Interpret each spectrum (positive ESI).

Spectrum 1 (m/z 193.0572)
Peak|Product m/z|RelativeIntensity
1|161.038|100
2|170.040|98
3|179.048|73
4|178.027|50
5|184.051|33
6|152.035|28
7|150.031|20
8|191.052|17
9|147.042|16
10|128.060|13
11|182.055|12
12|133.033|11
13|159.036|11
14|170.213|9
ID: Probably not a sample metabolite as such: calcium adduct ion, CaC6H17O2S+. Estimated probability 0.59. RT 331 s.

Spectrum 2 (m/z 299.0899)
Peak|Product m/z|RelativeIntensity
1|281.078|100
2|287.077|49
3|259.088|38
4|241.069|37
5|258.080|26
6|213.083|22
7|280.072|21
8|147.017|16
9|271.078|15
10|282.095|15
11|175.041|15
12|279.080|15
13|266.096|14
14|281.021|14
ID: Tentative composition C15H16NaO5+. This scan alone may not settle the call. Much of the strong signal is not assigned to this ion. RT 367 s.

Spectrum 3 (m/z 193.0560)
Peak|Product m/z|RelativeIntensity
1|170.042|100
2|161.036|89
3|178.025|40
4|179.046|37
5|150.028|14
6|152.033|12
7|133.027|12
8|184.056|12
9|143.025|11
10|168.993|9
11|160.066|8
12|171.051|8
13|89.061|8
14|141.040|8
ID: Probably not a sample metabolite as such: calcium adduct ion, CaC6H17O2S+. Estimated probability 0.59. RT 333 s.

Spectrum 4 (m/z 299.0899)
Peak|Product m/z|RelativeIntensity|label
1|281.077|100|C15H14NaO4+ loss of H2O
2|296.084|44|
3|259.095|37|
4|299.089|28|C15H16NaO5+ (precursor)
5|287.080|17|
6|287.099|15|
7|282.080|13|
8|153.066|10|
9|269.078|9|C14H14NaO4+ loss of CH2O
10|240.069|9|
11|203.072|9|C12H11O3+ loss of C3H5NaO2
12|185.055|8|
13|230.025|8|
14|244.086|8|
ID: Tentative composition C15H16NaO5+. Estimated probability 0.69. RT 368 s.
Structure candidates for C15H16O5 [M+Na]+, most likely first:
Lactucin, C=C1C(=O)OC2C3C(CO)=CC(=O)C3=C(C)CC(O)C12, p=0.25
not listed, p=0.75

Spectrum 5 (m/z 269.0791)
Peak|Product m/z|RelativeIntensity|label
1|229.086|100|C14H13O3+ loss of HNaO
2|251.066|52|C14H12NaO3+ loss of H2O
3|266.070|24|
4|252.076|21|
5|269.081|21|C14H14NaO4+ (precursor)
6|175.044|12|
7|251.031|11|
8|257.071|11|
9|208.049|9|
10|248.259|9|
11|182.061|8|
12|223.054|8|
13|173.093|7|
14|115.052|7|
ID: Tentative composition C14H14NaO4+. This scan alone may not settle the call. Estimated probability 0.77. RT 329 s.

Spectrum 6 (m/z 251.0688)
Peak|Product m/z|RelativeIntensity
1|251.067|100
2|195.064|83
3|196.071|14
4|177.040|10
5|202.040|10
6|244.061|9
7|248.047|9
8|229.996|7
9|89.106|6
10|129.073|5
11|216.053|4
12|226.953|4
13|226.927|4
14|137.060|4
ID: Tentative composition C14H12NaO3+. Another ion of the same compound would help confirm this. RT 361 s.

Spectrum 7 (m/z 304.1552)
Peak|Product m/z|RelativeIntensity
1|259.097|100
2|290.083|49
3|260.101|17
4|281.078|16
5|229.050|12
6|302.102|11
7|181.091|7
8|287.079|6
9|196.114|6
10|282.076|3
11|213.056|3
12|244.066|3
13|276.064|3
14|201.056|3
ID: Tentative composition C17H22NO4+. RT 350 s.

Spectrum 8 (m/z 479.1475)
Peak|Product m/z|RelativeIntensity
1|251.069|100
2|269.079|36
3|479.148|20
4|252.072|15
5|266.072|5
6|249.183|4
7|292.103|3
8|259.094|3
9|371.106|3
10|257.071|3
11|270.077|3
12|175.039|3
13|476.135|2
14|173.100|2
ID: The ion is C28H24NaO6+. This scan alone may not settle the call. Estimated probability 0.97. RT 359 s.

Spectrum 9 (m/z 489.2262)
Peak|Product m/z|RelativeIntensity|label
1|489.226|100|C28H34NaO6+ (precursor)
2|445.239|12|
3|264.100|11|
4|401.247|8|
5|373.180|5|
6|251.069|4|
7|446.242|3|
8|402.247|3|
9|259.097|2|C15H15O4+
10|282.110|2|
11|229.087|2|C14H13O3+
12|469.250|1|
13|487.168|1|
14|374.188|1|
ID: Likely formula C28H34O6 ([M+Na]+, ion C28H34NaO6+). This scan alone may not settle the call. Estimated probability 0.81. RT 337 s.

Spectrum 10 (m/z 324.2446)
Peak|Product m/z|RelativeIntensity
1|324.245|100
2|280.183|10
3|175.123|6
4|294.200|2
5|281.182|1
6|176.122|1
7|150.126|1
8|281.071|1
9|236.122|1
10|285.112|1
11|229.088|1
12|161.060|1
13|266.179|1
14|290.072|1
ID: Tentative composition C21H30N3+. This scan alone may not settle the call. RT 340 s.

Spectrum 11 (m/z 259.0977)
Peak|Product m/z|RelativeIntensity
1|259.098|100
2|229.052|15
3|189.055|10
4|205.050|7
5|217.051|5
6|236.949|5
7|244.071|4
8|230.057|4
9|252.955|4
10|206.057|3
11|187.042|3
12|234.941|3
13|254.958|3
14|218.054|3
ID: Tentative composition C15H15O4+. RT 340 s.

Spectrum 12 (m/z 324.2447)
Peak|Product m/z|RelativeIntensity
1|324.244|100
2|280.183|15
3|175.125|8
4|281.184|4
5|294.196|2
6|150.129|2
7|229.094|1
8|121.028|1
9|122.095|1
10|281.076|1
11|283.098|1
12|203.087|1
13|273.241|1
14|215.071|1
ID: Tentative composition C21H30N3+. This scan alone may not settle the call. RT 339 s.

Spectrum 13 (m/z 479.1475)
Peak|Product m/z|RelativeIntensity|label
1|251.068|100|
2|479.145|38|C28H24NaO6+ (precursor)
3|269.082|25|C16H13O4+
4|252.074|12|
5|266.074|5|
6|371.105|4|
7|275.078|4|
8|316.117|4|
9|381.108|4|
10|245.094|4|
11|452.072|4|
12|408.096|3|
13|203.070|3|
14|257.074|3|
ID: The ion is C28H24NaO6+. This scan alone may not settle the call. Estimated probability 0.97. RT 361 s.

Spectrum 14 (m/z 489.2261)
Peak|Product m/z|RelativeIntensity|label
1|489.226|100|C28H34NaO6+ (precursor)
2|445.237|13|C27H34NaO4+ loss of CO2
3|401.247|8|
4|446.239|5|
5|373.178|4|
6|402.250|3|
7|264.101|3|
8|259.094|2|
9|374.185|2|
10|229.086|1|C14H13O3+
11|487.179|1|
12|469.256|1|
13|189.054|1|C11H9O3+
14|379.254|1|
ID: Likely formula C28H34O6 ([M+Na]+, ion C28H34NaO6+). Estimated probability 0.85. RT 338 s.

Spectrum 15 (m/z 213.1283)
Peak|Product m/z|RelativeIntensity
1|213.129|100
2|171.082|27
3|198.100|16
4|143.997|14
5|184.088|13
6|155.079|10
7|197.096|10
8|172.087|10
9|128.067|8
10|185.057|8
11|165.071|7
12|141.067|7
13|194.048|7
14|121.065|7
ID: Tentative composition C15H17O+. RT 362 s.

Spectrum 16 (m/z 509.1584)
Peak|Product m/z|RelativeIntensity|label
1|281.079|100|
2|299.092|40|C17H15O5+
3|251.068|35|
4|282.086|14|
5|269.078|13|
6|401.118|6|
7|283.106|5|C19H16NaO+
8|300.091|4|
9|252.073|4|
10|402.095|4|
11|305.090|3|
12|257.063|3|
13|322.113|3|
14|281.036|3|
ID: Likely formula C29H26O7 ([M+Na]+, ion C29H26NaO7+). This scan alone may not settle the call. Estimated probability 0.84. RT 359 s.

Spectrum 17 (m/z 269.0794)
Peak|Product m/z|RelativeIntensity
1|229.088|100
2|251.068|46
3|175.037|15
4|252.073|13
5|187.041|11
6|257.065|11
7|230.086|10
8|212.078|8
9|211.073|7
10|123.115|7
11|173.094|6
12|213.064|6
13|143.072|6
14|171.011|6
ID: Tentative composition C14H14NaO4+. This scan alone may not settle the call. RT 328 s.

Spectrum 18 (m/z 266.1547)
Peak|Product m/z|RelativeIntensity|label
1|266.155|100|C18H20NO+ (precursor)
2|131.049|54|C9H7O+
3|105.071|12|C8H9+
4|136.111|6|C9H14N+
5|181.092|5|
6|132.054|4|
7|170.061|3|C11H8NO+ loss of C7H12
8|196.117|3|
9|131.019|2|
10|184.114|2|
11|237.036|2|
12|182.092|2|
13|226.120|2|C15H16NO+ loss of C3H4
14|264.192|2|
ID: Likely formula C18H19NO ([M+H]+, ion C18H20NO+). This scan alone may not settle the call. Estimated probability 0.83. RT 353 s.
Structure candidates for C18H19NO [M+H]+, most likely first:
3-phenyl-N-(4-propan-2-ylphenyl)prop-2-enamide, CC(C)c1ccc(NC(=O)C=Cc2ccccc2)cc1, p=0.16
N-methyl-3-phenyl-N-(2-phenylethyl)prop-2-enamide, CN(CCc1ccccc1)C(=O)C=Cc1ccccc1, p=0.13
not listed, p=0.71

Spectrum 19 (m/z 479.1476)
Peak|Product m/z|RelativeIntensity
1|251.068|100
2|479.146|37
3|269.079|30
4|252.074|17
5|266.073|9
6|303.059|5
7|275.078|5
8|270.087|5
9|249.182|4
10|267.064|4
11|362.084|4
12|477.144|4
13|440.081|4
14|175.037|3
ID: The ion is C28H24NaO6+. This scan alone may not settle the call. Estimated probability 0.97. RT 358 s.

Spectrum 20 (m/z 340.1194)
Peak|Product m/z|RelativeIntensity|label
1|340.118|100|C19H18NO5+ (precursor)
2|310.073|28|C17H12NO5+ loss of C2H6
3|338.106|15|
4|284.056|6|C15H10NO5+ loss of C4H8
5|325.098|5|
6|153.019|4|C7H5O4+
7|311.069|3|
8|267.063|3|C16H11O4+ loss of C3H7NO
9|243.103|3|C15H15O3+ loss of C4H3NO2
10|338.073|3|
11|308.095|2|
12|282.077|2|C16H12NO4+ loss of C3H6O
13|285.062|2|
14|307.082|2|
ID: Tentative composition C19H18NO5+. This scan alone may not settle the call. Estimated probability 0.85. RT 361 s.

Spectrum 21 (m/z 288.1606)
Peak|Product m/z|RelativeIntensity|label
1|243.102|100|C15H15O3+ loss of C2H7N
2|189.057|31|
3|279.081|20|
4|270.070|19|
5|244.105|17|
6|243.061|13|
7|187.037|8|C11H7O3+
8|264.052|7|
9|241.085|6|
10|177.049|6|
11|173.061|6|C11H9O2+
12|286.102|6|
13|131.049|6|C9H7O+
14|273.068|5|
ID: The ion is C17H22NO3+. This scan alone may not settle the call. Estimated probability 0.93. RT 365 s.

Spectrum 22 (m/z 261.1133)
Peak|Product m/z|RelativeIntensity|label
1|261.113|100|C15H17O4+ (precursor)
2|205.050|29|C11H9O4+ loss of C4H8
3|193.050|9|C10H9O4+ loss of C5H8
4|145.029|8|C9H5O2+
5|175.041|6|
6|206.054|5|
7|203.034|4|C11H7O4+ loss of C4H10
8|259.100|3|
9|178.028|3|
10|217.053|2|
11|228.080|2|
12|163.035|1|
13|146.031|1|
14|190.026|1|
ID: Likely formula C15H16O4 ([M+H]+, ion C15H17O4+). This scan alone may not settle the call. Estimated probability 0.74. RT 333 s.

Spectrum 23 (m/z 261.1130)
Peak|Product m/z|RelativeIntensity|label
1|261.112|100|C15H17O4+ (precursor)
2|205.050|59|C11H9O4+ loss of C4H8
3|175.039|31|C10H7O3+ loss of C5H10O
4|203.033|7|C11H7O4+ loss of C4H10
5|259.102|7|
6|206.055|7|
7|230.055|6|
8|229.053|6|
9|145.030|5|
10|217.046|4|
11|190.024|3|
12|191.036|3|
13|236.948|3|
14|206.025|3|
ID: Likely formula C15H16O4 ([M+H]+, ion C15H17O4+). This scan alone may not settle the call. Estimated probability 0.74. RT 335 s.

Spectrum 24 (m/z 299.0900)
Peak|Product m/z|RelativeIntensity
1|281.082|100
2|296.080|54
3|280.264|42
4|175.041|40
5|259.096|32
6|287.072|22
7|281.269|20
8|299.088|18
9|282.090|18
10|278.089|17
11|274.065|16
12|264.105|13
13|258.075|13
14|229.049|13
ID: Tentative composition C15H16NaO5+. This scan alone may not settle the call. Much of the strong signal is not assigned to this ion. RT 369 s.

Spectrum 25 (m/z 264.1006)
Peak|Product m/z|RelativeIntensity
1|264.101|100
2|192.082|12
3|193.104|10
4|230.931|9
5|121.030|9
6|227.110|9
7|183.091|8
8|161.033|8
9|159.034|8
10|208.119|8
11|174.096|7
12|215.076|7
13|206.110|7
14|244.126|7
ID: Tentative composition C15H15NNaO2+. Another ion of the same compound would help confirm this. RT 337 s.

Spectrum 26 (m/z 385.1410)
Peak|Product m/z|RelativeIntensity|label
1|136.040|100|C7H6NO2+
2|220.098|65|C12H14NO3+
3|137.043|11|
4|385.139|9|C20H21N2O6+ (precursor)
5|303.059|7|C14H11N2O6+ loss of C6H10
6|266.070|6|
7|187.078|6|
8|154.048|6|
9|371.104|6|
10|232.099|6|
11|275.075|5|
12|166.051|4|C8H8NO3+
13|229.085|4|
14|221.101|4|
ID: Tentative composition C20H21N2O6+. Estimated probability 0.51. RT 339 s.

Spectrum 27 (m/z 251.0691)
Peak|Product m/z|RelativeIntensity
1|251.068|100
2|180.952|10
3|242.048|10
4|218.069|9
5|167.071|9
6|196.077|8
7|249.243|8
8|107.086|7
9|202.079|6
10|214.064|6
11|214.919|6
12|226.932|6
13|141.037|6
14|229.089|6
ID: The ion is C14H12NaO3+. Another ion of the same compound would help confirm this. RT 359 s.

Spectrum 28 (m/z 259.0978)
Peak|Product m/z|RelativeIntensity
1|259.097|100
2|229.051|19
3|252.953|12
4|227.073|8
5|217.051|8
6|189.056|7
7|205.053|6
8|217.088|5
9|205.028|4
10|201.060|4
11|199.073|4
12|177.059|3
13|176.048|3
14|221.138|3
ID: Tentative composition C15H15O4+. RT 339 s.

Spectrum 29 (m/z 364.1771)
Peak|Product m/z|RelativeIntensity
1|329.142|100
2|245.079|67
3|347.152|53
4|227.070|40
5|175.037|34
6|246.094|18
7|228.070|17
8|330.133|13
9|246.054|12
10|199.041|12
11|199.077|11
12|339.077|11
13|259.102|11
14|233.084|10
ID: Tentative composition C19H26NO6+. This scan alone may not settle the call. RT 358 s.

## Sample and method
Organism: Citrus sinensis
Mass spectrometer: maXis 4G
Study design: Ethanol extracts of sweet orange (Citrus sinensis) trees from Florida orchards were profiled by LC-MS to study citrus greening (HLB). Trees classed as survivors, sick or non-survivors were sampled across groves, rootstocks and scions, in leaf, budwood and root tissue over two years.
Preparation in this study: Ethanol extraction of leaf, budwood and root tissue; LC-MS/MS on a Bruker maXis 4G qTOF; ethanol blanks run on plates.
Strain: Hamlin scion
Disease rating: 3
Setting: orchard grove
Material: Roots
Genotype: rootstock Swingle
Extract: ethanol
Study: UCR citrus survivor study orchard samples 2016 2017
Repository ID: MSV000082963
